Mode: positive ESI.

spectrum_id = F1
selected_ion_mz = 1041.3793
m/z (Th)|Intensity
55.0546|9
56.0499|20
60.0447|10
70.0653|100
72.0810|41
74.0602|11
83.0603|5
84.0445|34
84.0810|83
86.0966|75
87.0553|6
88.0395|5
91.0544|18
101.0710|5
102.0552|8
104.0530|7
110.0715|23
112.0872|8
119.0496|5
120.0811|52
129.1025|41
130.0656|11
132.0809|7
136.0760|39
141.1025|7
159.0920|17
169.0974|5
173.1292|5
By mass alone: 159.0920 C10H11N2+, 132.0809 C9H10N+, 130.0656 C9H8N+, 120.0811 C8H10N+, 102.0552 C4H8NO2+, 101.0710 C4H9N2O+, 91.0544 C7H7+, 87.0553 C3H7N2O+, 86.0966 C5H12N+, 84.0810 C5H10N+, 84.0445 C4H6NO+, 83.0603 C4H7N2+, 74.0602 C3H8NO+, 72.0810 C4H10N+, 70.0653 C4H8N+, 60.0447 C2H6NO+, 56.0499 C3H6N+, 55.0546 C4H7+. Possible markers: 159.0920 (tryptophan immonium), 120.0811 (phenylalanine immonium), 91.0544 (benzyl or tropylium). No formula scored well. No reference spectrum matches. Elutes at 5.4 min.

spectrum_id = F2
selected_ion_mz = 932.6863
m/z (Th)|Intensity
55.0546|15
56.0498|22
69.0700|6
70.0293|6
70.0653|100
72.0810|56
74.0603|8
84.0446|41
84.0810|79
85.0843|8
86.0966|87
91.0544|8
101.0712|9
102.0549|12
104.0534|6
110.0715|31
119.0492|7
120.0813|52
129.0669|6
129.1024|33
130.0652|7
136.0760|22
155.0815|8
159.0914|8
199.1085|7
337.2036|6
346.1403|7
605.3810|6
By mass alone: 159.0914 C10H11N2+, 136.0760 C8H10NO+, 130.0652 C9H8N+, 120.0813 C8H10N+, 110.0715 C5H8N3+, 102.0549 C4H8NO2+, 101.0712 C4H9N2O+, 91.0544 C7H7+, 86.0966 C5H12N+, 84.0810 C5H10N+, 84.0446 C4H6NO+, 74.0603 C3H8NO+, 72.0810 C4H10N+, 70.0653 C4H8N+, 70.0293 C3H4NO+, 69.0700 C5H9+, 56.0498 C3H6N+, 55.0546 C4H7+. Possible markers: 136.0760 (tyrosine immonium), 120.0813 (phenylalanine immonium), 110.0715 (histidine immonium). No formula scored well. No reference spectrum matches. Elutes at 5.4 min.

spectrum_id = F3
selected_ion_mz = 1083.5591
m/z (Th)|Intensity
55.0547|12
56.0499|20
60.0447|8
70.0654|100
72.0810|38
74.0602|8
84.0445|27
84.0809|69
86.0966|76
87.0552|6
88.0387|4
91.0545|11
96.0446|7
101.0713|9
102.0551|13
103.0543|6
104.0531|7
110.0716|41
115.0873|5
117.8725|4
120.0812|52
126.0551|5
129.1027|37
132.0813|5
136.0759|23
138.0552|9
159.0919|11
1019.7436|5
By mass alone: 159.0919 C10H11N2+, 132.0813 C9H10N+, 129.1027 C6H13N2O+, 120.0812 C8H10N+, 103.0543 C8H7+, 102.0551 C4H8NO2+, 101.0713 C4H9N2O+, 91.0545 C7H7+, 87.0552 C3H7N2O+, 86.0966 C5H12N+, 84.0809 C5H10N+, 84.0445 C4H6NO+, 74.0602 C3H8NO+, 72.0810 C4H10N+, 70.0654 C4H8N+, 60.0447 C2H6NO+, 56.0499 C3H6N+, 55.0547 C4H7+. Possible markers: 120.0812 (phenylalanine immonium), 86.0966 (leucine or isoleucine immonium), 84.0809 (lysine or pipecolate immonium). No formula scored well. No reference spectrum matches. Elutes at 5.4 min.

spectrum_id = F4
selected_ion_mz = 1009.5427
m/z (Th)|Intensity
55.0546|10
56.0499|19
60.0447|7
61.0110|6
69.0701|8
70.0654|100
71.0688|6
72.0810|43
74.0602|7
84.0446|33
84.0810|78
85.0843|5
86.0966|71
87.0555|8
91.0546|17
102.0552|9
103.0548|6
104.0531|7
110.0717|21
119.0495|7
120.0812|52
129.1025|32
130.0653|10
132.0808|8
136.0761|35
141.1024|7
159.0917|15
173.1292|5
By mass alone: 159.0917 C10H11N2+, 136.0761 C8H10NO+, 132.0808 C9H10N+, 130.0653 C9H8N+, 129.1025 C6H13N2O+, 120.0812 C8H10N+, 103.0548 C8H7+, 102.0552 C4H8NO2+, 91.0546 C7H7+, 87.0555 C3H7N2O+, 86.0966 C5H12N+, 84.0810 C5H10N+, 84.0446 C4H6NO+, 74.0602 C3H8NO+, 72.0810 C4H10N+, 70.0654 C4H8N+, 69.0701 C5H9+, 60.0447 C2H6NO+, 56.0499 C3H6N+, 55.0546 C4H7+. Possible markers: 136.0761 (tyrosine immonium), 120.0812 (phenylalanine immonium), 91.0546 (benzyl or tropylium). No formula scored well. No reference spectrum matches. Elutes at 5.4 min.

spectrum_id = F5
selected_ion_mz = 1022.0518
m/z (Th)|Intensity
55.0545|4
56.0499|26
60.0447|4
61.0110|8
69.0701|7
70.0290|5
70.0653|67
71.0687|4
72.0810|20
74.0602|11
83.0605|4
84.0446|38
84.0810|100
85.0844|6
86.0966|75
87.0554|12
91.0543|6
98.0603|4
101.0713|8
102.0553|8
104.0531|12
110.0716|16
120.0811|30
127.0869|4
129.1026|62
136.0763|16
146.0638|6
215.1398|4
By mass alone: 136.0763 C8H10NO+, 129.1026 C6H13N2O+, 120.0811 C8H10N+, 102.0553 C4H8NO2+, 101.0713 C4H9N2O+, 91.0543 C7H7+, 87.0554 C3H7N2O+, 86.0966 C5H12N+, 84.0810 C5H10N+, 84.0446 C4H6NO+, 74.0602 C3H8NO+, 72.0810 C4H10N+, 70.0653 C4H8N+, 69.0701 C5H9+, 56.0499 C3H6N+. Possible markers: 136.0763 (tyrosine immonium), 120.0811 (phenylalanine immonium), 86.0966 (leucine or isoleucine immonium). No formula scored well. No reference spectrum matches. Elutes at 5.4 min.

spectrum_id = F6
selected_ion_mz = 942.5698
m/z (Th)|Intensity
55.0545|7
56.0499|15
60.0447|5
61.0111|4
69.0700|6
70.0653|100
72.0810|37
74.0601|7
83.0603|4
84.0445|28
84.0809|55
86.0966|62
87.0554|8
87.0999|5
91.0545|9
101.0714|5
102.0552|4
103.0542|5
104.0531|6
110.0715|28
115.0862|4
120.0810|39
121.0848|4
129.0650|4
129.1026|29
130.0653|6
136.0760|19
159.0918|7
By mass alone: 159.0918 C10H11N2+, 136.0760 C8H10NO+, 130.0653 C9H8N+, 129.1026 C6H13N2O+, 120.0810 C8H10N+, 110.0715 C5H8N3+, 91.0545 C7H7+, 87.0554 C3H7N2O+, 86.0966 C5H12N+, 84.0809 C5H10N+, 84.0445 C4H6NO+, 74.0601 C3H8NO+, 72.0810 C4H10N+, 70.0653 C4H8N+, 69.0700 C5H9+, 60.0447 C2H6NO+, 56.0499 C3H6N+, 55.0545 C4H7+. Possible markers: 136.0760 (tyrosine immonium), 120.0810 (phenylalanine immonium), 110.0715 (histidine immonium). No formula scored well. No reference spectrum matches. Elutes at 5.4 min.

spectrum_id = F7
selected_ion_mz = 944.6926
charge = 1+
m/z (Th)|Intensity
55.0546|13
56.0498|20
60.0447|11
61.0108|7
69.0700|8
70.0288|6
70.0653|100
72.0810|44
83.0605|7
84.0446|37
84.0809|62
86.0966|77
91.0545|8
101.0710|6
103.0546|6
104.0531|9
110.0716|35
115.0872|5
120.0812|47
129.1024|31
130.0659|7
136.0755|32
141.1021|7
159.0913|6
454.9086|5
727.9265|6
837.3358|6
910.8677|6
By mass alone: 159.0913 C10H11N2+, 130.0659 C9H8N+, 120.0812 C8H10N+, 115.0872 C5H11N2O+, 103.0546 C8H7+, 101.0710 C4H9N2O+, 91.0545 C7H7+, 86.0966 C5H12N+, 84.0809 C5H10N+, 84.0446 C4H6NO+, 83.0605 C4H7N2+, 72.0810 C4H10N+, 70.0653 C4H8N+, 70.0288 C3H4NO+, 69.0700 C5H9+, 60.0447 C2H6NO+, 56.0498 C3H6N+, 55.0546 C4H7+. Possible markers: 120.0812 (phenylalanine immonium), 86.0966 (leucine or isoleucine immonium), 84.0809 (lysine or pipecolate immonium). No formula scored well. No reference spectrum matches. Elutes at 5.4 min.

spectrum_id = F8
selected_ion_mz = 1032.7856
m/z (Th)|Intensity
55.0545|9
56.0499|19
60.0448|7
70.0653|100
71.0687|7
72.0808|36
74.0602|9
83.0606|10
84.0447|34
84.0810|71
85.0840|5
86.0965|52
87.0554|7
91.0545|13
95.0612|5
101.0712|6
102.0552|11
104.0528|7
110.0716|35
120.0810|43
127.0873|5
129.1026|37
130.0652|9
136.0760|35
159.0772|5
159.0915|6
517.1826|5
By mass alone: 159.0915 C10H11N2+, 136.0760 C8H10NO+, 130.0652 C9H8N+, 129.1026 C6H13N2O+, 127.0873 C6H11N2O+, 120.0810 C8H10N+, 102.0552 C4H8NO2+, 101.0712 C4H9N2O+, 91.0545 C7H7+, 87.0554 C3H7N2O+, 86.0965 C5H12N+, 84.0810 C5H10N+, 84.0447 C4H6NO+, 83.0606 C4H7N2+, 74.0602 C3H8NO+, 72.0808 C4H10N+, 70.0653 C4H8N+, 60.0448 C2H6NO+, 56.0499 C3H6N+, 55.0545 C4H7+. Possible markers: 136.0760 (tyrosine immonium), 120.0810 (phenylalanine immonium), 86.0965 (leucine or isoleucine immonium). No formula scored well. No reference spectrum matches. Elutes at 5.4 min.

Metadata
Sample origin: Mus musculus
Mass spectrometer: Q Exactive
Method: Q Exactive
Strain: C57BL/6J
Material: feces
Title: Hyperglycemic Gut Antibiotic Resilience
Accession: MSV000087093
